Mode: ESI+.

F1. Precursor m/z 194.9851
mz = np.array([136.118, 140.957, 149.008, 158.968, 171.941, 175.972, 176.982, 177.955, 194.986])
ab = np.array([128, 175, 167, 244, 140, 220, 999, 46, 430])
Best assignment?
Likely inorganic or metal-containing ion. Confidence 0.80. tR 233 s.

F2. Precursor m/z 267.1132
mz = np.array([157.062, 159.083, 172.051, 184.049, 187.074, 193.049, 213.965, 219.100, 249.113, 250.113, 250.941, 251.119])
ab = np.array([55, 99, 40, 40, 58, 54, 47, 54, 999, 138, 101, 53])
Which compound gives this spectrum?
Ion formula probably C13H19N2O2S+. The call may need more than this one scan. Some main peaks are unassigned, so the spectrum may be mixed. tR 172 s.

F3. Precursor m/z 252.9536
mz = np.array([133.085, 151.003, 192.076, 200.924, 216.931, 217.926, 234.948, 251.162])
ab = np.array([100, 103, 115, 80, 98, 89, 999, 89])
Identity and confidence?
Likely inorganic or metal-containing ion. A better scan would help confirm this. Confidence 0.78. tR 242 s.

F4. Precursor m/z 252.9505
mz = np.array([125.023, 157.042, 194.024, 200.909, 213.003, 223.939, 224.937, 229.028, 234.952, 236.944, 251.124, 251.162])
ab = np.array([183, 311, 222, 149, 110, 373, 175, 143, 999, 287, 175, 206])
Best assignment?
Likely inorganic or metal-containing ion. A better scan would help confirm this. Confidence 0.73. tR 245 s.

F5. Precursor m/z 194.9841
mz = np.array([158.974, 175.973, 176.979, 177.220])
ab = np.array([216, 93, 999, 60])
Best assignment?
Likely inorganic or metal-containing ion. Confidence 0.80. tR 240 s.

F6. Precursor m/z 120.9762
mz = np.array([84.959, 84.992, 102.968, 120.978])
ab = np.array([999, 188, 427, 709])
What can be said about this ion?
Likely inorganic or metal-containing ion. A better scan would help confirm this. Confidence 0.68. tR 170 s.

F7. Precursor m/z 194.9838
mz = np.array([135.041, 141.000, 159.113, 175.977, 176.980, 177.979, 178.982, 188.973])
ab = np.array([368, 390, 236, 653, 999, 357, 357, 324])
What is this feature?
Likely inorganic or metal-containing ion. A better scan would help confirm this. Confidence 0.78. tR 230 s.

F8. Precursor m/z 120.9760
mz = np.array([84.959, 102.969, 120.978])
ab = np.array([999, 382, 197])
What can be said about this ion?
Likely inorganic or metal-containing ion. A better scan would help confirm this. Confidence 0.74. tR 212 s.

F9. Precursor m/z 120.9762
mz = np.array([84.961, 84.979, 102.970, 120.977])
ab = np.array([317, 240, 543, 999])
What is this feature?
Likely inorganic or metal-containing ion. A better scan would help confirm this. Confidence 0.78. tR 210 s.

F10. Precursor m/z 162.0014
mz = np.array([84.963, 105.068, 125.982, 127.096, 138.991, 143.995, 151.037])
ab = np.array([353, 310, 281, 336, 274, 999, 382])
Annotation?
Likely inorganic or metal-containing ion. A better scan would help confirm this. Confidence 0.58. tR 233 s.

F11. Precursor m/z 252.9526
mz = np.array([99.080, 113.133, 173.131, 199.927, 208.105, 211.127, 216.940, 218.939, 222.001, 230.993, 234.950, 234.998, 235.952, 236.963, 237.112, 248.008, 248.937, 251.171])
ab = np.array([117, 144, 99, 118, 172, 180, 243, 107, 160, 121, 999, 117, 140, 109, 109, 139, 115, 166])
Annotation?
Likely inorganic or metal-containing ion. A better scan would help confirm this. Confidence 0.77. tR 239 s.

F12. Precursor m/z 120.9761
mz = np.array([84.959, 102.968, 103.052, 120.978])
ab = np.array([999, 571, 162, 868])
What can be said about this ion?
Likely inorganic or metal-containing ion. A better scan would help confirm this. Confidence 0.75. tR 212 s.

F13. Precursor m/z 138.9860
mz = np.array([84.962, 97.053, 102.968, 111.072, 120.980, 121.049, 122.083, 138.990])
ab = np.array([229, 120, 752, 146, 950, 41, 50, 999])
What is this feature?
Likely inorganic or metal-containing ion. A better scan would help confirm this. Confidence 0.78. tR 203 s.

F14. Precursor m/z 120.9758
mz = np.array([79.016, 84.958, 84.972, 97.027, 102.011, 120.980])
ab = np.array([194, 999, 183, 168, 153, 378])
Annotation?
Likely inorganic or metal-containing ion. A better scan would help confirm this. Confidence 0.70. tR 217 s.

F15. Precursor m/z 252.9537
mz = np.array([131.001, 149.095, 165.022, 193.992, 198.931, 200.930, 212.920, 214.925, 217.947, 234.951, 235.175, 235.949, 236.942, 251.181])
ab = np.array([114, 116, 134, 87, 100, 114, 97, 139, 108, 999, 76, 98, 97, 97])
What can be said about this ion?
Likely inorganic or metal-containing ion. A better scan would help confirm this. Confidence 0.77. tR 229 s.

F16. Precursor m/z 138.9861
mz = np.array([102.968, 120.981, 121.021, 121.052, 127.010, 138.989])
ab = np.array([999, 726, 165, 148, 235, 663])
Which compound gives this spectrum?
Likely inorganic or metal-containing ion. Confidence 0.80. tR 206 s.

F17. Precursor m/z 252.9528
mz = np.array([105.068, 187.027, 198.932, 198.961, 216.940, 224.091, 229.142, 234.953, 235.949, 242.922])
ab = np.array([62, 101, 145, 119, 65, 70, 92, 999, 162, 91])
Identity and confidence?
Likely inorganic or metal-containing ion. Confidence 0.80. tR 195 s.

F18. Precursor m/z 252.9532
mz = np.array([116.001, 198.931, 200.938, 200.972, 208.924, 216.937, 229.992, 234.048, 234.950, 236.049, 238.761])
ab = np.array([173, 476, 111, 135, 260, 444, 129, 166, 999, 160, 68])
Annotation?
Likely inorganic or metal-containing ion. Confidence 0.80. tR 210 s.

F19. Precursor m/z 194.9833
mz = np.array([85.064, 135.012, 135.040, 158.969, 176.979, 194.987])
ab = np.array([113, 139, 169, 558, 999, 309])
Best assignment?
Likely inorganic or metal-containing ion. A better scan would help confirm this. Confidence 0.78. tR 229 s.

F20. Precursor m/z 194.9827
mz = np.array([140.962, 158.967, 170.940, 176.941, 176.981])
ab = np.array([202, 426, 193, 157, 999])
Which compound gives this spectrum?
Likely inorganic or metal-containing ion. Confidence 0.80. tR 231 s.

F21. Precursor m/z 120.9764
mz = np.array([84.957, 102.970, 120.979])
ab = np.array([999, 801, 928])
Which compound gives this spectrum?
Likely inorganic or metal-containing ion. A better scan would help confirm this. Confidence 0.75. tR 219 s.

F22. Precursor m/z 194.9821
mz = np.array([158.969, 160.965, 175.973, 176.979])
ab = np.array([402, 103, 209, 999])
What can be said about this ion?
Likely inorganic or metal-containing ion. Confidence 0.80. tR 239 s.

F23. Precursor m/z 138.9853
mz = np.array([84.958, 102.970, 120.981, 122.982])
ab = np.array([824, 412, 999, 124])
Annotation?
Likely inorganic or metal-containing ion. A better scan would help confirm this. Confidence 0.76. tR 169 s.

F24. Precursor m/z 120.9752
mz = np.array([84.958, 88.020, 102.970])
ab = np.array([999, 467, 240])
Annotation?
Likely inorganic or metal-containing ion. A better scan would help confirm this. Confidence 0.77. tR 220 s.

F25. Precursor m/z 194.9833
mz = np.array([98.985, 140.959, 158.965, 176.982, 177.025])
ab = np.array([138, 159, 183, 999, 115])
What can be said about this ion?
Likely inorganic or metal-containing ion. Confidence 0.80. tR 234 s.

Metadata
Species: Homo sapiens
Instrument: maXis
Material: facial skin swab
Extract: ethanol-water 1:1
Method: C18 reverse phase, ESI positive, maXis
Clinical group: healthy
Dataset: Shiseido skin samples
